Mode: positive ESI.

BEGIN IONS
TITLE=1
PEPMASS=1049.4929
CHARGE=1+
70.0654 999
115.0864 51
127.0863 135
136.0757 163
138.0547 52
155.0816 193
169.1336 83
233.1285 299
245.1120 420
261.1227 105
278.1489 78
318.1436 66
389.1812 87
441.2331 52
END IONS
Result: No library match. Formula: undetermined. Fragments with one fitting formula: 155.0816 C7H11N2O2+, 115.0864 C5H11N2O+, 70.0654 C4H8N+. RT = 2.8 min

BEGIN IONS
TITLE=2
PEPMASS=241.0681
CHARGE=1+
91.0539 152 C7H7+
93.0698 95 C7H9+
94.9659 64
124.0595 60
149.9846 69
159.0655 167 C7H11O4+ loss of C2H3NaO2
181.0471 999 C7H10NaO4+ loss of C2H4O2
241.0674 676 C9H14NaO6+ precursor
END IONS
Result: Likely triacetin, CC(=O)OCC(COC(C)=O)OC(C)=O (C9H14O6, [M+Na]+). Class: Glycerolipids. RT = 2.9 min.
Candidates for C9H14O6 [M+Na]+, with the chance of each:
  triacetin, CC(=O)OCC(COC(C)=O)OC(C)=O, p=0.86
  none of these, p=0.14

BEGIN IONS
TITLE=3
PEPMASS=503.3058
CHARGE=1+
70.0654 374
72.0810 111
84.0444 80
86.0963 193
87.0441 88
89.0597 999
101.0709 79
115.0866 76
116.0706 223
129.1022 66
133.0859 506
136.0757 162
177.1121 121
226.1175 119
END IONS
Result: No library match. Formula: undetermined. Fragments with one fitting formula: 116.0706 C5H10NO2+, 115.0866 C5H11N2O+, 101.0709 C4H9N2O+, 89.0597 C4H9O2+, 87.0441 C4H7O2+, 86.0963 C5H12N+, 84.0444 C4H6NO+, 72.0810 C4H10N+, 70.0654 C4H8N+. RT = 2.9 min

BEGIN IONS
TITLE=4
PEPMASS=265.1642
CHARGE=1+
59.0495 45 C3H7O+
87.0441 999 C4H7O2+
101.0599 306 C5H9O2+
110.0709 45
120.0809 38
141.1799 26
222.7669 30
233.2250 32
END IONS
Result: [M+H]+ of C12H24O6; best candidate, uncertain: 18-Crown-6, C1COCCOCCOCCOCCOCCO1. RT = 2.9 min.
Candidates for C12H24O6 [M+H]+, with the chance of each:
  18-Crown-6, C1COCCOCCOCCOCCOCCO1, p=0.52
  2-[2-[2-(2-ethoxyethoxy)ethoxy]ethoxy]ethyl acetate, CCOCCOCCOCCOCCOC(C)=O (in silico), p=0.05
  none of these, p=0.43

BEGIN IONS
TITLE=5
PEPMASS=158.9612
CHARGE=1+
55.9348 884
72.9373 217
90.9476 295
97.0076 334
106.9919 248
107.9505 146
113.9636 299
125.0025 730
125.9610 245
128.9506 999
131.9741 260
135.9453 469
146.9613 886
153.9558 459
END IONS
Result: Reads as inorganic or metal-containing ion. RT = 2.9 min

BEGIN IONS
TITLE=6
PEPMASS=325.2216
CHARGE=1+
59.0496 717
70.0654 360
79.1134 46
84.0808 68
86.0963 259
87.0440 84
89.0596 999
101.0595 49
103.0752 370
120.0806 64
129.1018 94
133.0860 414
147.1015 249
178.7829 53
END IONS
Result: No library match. Formula: undetermined. Fragments with one fitting formula: 133.0860 C6H13O3+, 120.0806 C8H10N+, 89.0596 C4H9O2+, 87.0440 C4H7O2+, 86.0963 C5H12N+, 84.0808 C5H10N+, 70.0654 C4H8N+, 59.0496 C3H7O+. RT = 2.9 min

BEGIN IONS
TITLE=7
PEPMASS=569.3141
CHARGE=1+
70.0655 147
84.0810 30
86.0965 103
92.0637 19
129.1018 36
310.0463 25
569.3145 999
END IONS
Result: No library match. Formula: undetermined. Fragments with one fitting formula: 86.0965 C5H12N+, 84.0810 C5H10N+, 70.0655 C4H8N+. RT = 3.0 min

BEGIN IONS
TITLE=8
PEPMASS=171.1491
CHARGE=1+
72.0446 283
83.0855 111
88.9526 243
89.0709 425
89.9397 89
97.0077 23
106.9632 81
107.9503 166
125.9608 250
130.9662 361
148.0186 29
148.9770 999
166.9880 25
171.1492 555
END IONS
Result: Best ion formula, uncertain: C9H19N2O+. Much of the strong signal is not assigned to this ion. RT = 3.0 min

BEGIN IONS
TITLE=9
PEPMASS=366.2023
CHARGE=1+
60.0448 53 C2H6NO+
86.0965 294 C5H12N+
87.0553 92 C3H7N2O+
120.0807 150 C8H10N+
128.1070 44 C7H14NO+
166.0863 108 C9H12NO2+
173.1284 999 C8H17N2O2+
174.1322 38
201.1232 176 C9H17N2O3+
END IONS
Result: [M+H]+ of C18H27N3O5; a weak lead is Ser-Leu-Phe, CC(C)CC(NC(=O)C(N)CO)C(=O)NC(Cc1ccccc1)C(=O)O or something close to it. Class: Polypeptides. RT = 3.0 min.
Candidates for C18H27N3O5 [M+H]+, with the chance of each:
  Ser-Leu-Phe, CC(C)CC(NC(=O)C(N)CO)C(=O)NC(Cc1ccccc1)C(=O)O, p=0.26
  Ser-Ile-Phe, CCC(C)C(NC(=O)C(N)CO)C(=O)NC(Cc1ccccc1)C(=O)O, p=0.07
  none of these, p=0.67

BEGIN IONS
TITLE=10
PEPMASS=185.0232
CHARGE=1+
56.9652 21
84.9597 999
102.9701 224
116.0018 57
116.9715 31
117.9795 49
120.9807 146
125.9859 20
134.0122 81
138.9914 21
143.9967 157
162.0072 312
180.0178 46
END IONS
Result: Reads as calcium adduct ion (CaC5H9N2O3+). RT = 3.0 min

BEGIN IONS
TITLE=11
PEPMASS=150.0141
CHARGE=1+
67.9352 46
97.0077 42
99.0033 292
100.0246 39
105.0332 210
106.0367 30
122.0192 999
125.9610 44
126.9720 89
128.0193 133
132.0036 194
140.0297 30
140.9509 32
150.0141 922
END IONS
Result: Reads as magnesium adduct ion (MgC4H7O3Na+). RT = 3.0 min

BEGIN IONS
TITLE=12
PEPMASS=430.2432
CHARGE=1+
70.0654 132 C4H8N+
72.0811 47 C4H10N+
81.0701 84 C6H9+
84.0807 89 C5H10N+ tetrahydropyridinium (piperidine type)
86.0964 102 C5H12N+
99.0437 57 C5H7O2+
102.0913 70 C5H12NO+
115.0389 113 C5H7O3+
120.0808 71 C8H10N+
123.1167 284 C9H15+
159.0652 252 C7H11O4+
216.1231 999 C10H18NO4+
217.1275 61
430.2433 304 C21H36NO8+ precursor
END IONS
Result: Likely COC(=O)CCC(=O)OCCN1C(C)(C)CC(OC(=O)CCC(=O)OC)CC1(C)C (C21H35NO8, [M+H]+). Class: Carboxylic acids and derivatives. RT = 3.1 min.
Candidates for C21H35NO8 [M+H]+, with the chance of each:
  COC(=O)CCC(=O)OCCN1C(C)(C)CC(OC(=O)CCC(=O)OC)CC1(C)C, p=0.77
  none of these, p=0.23

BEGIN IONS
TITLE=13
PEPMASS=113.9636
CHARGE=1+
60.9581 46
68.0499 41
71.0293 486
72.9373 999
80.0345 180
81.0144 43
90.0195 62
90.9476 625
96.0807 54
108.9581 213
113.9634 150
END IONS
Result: Reads as iron adduct ion (FeC2H4NO+). RT = 3.1 min

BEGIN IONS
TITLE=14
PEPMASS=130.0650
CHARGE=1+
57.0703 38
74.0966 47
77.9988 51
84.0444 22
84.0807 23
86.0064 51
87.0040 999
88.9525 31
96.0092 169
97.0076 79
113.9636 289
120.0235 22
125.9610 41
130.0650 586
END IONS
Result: The ion is C9H8N+. May be an in-source fragment. Much of the strong signal is not assigned to this ion. RT = 3.1 min

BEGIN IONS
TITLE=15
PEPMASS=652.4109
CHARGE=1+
70.0655 108
73.0651 24
87.0441 145 C4H7O2+
89.0597 999 C4H9O2+
107.0700 21
131.0705 25
133.0858 657 C6H13O3+
177.1120 176 C8H17O4+
END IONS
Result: Best ion formula, uncertain: C28H62NO15+. Class: Organooxygen compounds. RT = 3.1 min

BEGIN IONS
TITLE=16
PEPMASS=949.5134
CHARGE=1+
70.0653 999 C4H8N+
98.0599 344 C5H8NO+
120.0808 407 C8H10N+
126.0549 513 C6H8NO2+
147.0760 197 C5H11N2O3+
155.0817 180 C7H11N2O2+
167.1176 74 C9H15N2O+
195.1125 305 C10H15N2O2+
244.1291 821
268.1668 68
341.1815 697
438.2352 636
535.2844 261
632.3420 277
END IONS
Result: Best ion formula, uncertain: C47H69N10O11+. RT = 3.1 min

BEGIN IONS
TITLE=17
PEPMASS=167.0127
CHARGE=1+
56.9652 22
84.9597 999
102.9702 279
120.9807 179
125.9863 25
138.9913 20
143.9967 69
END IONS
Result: Reads as inorganic or metal-containing ion. RT = 3.2 min

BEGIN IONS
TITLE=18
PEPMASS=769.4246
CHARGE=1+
70.0654 999 C4H8N+
84.0443 185 C4H6NO+
86.0964 64 C5H12N+
101.0710 282 C4H9N2O+
115.0865 67 C5H11N2O+
126.0549 61 C6H8NO2+
183.1486 58 C10H19N2O+
198.1231 60 C9H16N3O2+
226.1187 251 C10H16N3O3+
263.1391 290 C14H19N2O3+
305.1604 126
323.1714 420
507.2950 61
585.3030 634
END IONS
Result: Likely formula C38H56N8O9 ([M+H]+, ion C38H57N8O9+). Class: Carboxylic acids and derivatives. RT = 3.2 min

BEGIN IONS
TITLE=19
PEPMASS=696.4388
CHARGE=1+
70.0654 999
71.0689 59
72.0808 75
84.0444 122
86.0966 56
89.0597 260 C4H9O2+
101.0710 57
127.0866 39
129.1018 38
133.0857 46 C6H13O3+
136.0759 62
227.1038 39
229.1551 238
230.1580 54
END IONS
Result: The ion is C30H66NO16+. Class: Organooxygen compounds. A better scan would help confirm this. RT = 3.2 min

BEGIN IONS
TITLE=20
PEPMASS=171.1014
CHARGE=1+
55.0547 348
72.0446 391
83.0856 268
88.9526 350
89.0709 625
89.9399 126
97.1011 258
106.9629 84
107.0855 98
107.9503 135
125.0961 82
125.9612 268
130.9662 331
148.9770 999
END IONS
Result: The ion is C9H15O3+. Much of the strong signal is not assigned to this ion. RT = 3.2 min

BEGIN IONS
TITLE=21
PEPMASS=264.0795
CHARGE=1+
53.0391 17 C4H5+
77.0385 22 C6H5+ phenyl
95.0491 249 C6H7O+
96.0680 15
105.0446 37 C6H5N2+
123.0790 183 C6H9N3+•
125.0708 19 C6H9N2O+
138.0661 8
141.0003 241 C6H5O2S+
198.1023 82 C12H12N3+ loss of H2O2S
200.1178 7
204.0437 26
246.0695 19 C12H12N3OS+ loss of H2O
264.0797 999 C12H14N3O2S+ precursor
END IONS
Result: Likely N-(4,6-dimethylpyrimidin-2-yl)benzenesulfonamide, Cc1cc(C)nc(NS(=O)(=O)c2ccccc2)n1 (C12H13N3O2S, [M+H]+). Class: Benzene and substituted derivatives. RT = 3.2 min.
Candidates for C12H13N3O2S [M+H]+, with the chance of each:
  N-(4,6-dimethylpyrimidin-2-yl)benzenesulfonamide, Cc1cc(C)nc(NS(=O)(=O)c2ccccc2)n1, p=0.76
  none of these, p=0.24

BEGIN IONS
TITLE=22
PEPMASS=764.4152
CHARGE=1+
70.0653 638 C4H8N+
84.0440 230 C4H6NO+
86.0965 999 C5H12N+
87.0995 95
217.0807 115
229.1181 94
245.0765 328
259.0912 120
403.2702 99
417.2820 102
516.3501 289
524.0552 98
649.3893 264
764.4173 777 C34H59N7NaO11+ precursor
END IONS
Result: Likely formula C34H59N7O11 ([M+Na]+, ion C34H59N7NaO11+). A better scan would help confirm this. RT = 3.2 min

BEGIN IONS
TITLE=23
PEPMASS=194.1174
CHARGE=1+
58.0655 185 C3H8N+
89.0599 13
107.0488 19
135.0440 519 C8H7O2+ loss of C3H9N
136.0475 12
138.0657 11
149.0603 18
176.9713 11
194.1175 999 C11H16NO2+ precursor
END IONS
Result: [M]+ of C11H16NO2; best candidate, uncertain: (4-carboxyphenyl)methyl-trimethylazanium, C[N+](C)(C)Cc1ccc(C(=O)O)cc1. RT = 3.3 min.
Candidates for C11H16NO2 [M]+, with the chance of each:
  (4-carboxyphenyl)methyl-trimethylazanium, C[N+](C)(C)Cc1ccc(C(=O)O)cc1, p=0.57
  (3-carboxyphenyl)methyl-trimethylazanium, C[N+](C)(C)Cc1cccc(C(=O)O)c1, p=0.06
  none of these, p=0.37

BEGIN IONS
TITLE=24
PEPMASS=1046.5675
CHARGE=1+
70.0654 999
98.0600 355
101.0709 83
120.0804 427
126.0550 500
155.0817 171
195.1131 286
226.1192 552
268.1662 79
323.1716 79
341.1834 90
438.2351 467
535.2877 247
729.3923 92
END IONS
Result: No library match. Formula: undetermined. Fragments with one fitting formula: 155.0817 C7H11N2O2+, 126.0550 C6H8NO2+, 120.0804 C8H10N+, 101.0709 C4H9N2O+, 70.0654 C4H8N+. RT = 3.3 min

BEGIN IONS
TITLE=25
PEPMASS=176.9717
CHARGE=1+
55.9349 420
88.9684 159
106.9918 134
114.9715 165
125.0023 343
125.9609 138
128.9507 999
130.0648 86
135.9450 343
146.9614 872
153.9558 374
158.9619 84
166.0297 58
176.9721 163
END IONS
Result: Reads as inorganic or metal-containing ion. RT = 3.3 min

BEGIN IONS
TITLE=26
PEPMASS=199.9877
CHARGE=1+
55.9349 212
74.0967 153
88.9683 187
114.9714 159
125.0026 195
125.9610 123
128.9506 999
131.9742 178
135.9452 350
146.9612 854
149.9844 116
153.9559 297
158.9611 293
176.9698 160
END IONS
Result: Reads as inorganic or metal-containing ion. RT = 3.3 min

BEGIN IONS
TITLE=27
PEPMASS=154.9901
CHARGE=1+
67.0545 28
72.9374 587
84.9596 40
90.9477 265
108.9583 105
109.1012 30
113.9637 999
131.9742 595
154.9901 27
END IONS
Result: Reads as inorganic or metal-containing ion. RT = 3.3 min

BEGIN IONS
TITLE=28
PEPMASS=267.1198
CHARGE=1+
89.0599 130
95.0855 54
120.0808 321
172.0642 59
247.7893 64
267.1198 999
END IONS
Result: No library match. Formula: undetermined. Fragments with one fitting formula: 120.0808 C8H10N+, 95.0855 C7H11+, 89.0599 C4H9O2+. RT = 3.4 min

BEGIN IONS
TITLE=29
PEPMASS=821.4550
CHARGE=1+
70.0654 999 C4H8N+
86.0963 75 C5H12N+
98.0599 218 C5H8NO+
116.0706 78 C5H10NO2+
120.0805 328 C8H10N+
126.0547 416 C6H8NO2+
155.0809 127 C7H11N2O2+
167.1175 147 C9H15N2O+
195.1124 267 C10H15N2O2+
213.1232 676 C10H17N2O3+
310.1750 683 C15H24N3O4+
407.2291 489
504.2837 763
505.2850 61
END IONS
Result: Likely formula C42H60N8O9 ([M+H]+, ion C42H61N8O9+). Class: Polypeptides. RT = 3.4 min

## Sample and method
Source: Homo sapiens
MS platform: Q Exactive
Preparation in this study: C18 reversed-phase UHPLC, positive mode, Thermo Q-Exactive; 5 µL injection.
Time: waking
Method: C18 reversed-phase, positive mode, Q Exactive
Project: SEED - - part 1 Jan 2018
Keywords: SEED, Human
Repository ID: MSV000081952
